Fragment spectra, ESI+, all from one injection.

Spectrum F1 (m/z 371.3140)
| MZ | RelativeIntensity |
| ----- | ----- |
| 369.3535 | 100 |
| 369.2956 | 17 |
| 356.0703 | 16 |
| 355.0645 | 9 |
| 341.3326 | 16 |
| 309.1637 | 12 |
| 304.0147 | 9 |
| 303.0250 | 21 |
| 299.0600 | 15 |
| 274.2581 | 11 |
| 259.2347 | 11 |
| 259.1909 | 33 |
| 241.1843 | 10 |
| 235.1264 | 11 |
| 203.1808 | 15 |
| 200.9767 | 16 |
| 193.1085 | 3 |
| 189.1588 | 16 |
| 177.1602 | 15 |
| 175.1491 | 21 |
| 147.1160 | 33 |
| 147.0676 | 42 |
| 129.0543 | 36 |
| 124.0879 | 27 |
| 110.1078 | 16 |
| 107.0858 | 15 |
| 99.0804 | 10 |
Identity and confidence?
Best ion formula, uncertain: C22H43O4+. This scan alone may not settle the call. Much of the strong signal is not assigned to this ion. Elutes at 9.1 min.

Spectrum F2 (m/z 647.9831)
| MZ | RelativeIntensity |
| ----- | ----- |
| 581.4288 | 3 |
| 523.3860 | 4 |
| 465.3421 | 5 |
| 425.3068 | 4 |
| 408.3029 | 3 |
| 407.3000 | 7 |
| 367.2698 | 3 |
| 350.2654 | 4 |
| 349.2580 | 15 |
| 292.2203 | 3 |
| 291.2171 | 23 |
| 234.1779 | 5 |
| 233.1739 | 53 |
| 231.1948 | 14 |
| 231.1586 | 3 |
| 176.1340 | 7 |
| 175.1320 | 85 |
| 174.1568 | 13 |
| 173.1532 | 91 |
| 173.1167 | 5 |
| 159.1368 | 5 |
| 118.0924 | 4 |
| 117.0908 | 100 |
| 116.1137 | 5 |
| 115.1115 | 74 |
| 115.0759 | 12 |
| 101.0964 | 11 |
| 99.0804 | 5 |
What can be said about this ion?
Small ions: 115.0759 C6H11O2+, 101.0964 C6H13O+. No formula scored well. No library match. Elutes at 9.2 min.

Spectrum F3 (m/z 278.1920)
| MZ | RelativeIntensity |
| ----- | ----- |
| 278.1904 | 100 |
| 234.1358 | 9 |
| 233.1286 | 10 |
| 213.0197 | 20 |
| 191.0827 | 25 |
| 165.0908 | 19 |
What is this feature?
Best ion formula, uncertain: C20H24N+. This scan alone may not settle the call. Elutes at 9.8 min.

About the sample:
Sample origin: Homo sapiens
Acquired on: maXis
Preparation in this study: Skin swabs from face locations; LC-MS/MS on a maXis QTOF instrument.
Material: facial skin swab
Treatment: Colgate facial cleanser
Time: day 14, 88 hours after use
Dataset: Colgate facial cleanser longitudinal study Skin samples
Keywords: Facial cleanser, skin, temporal
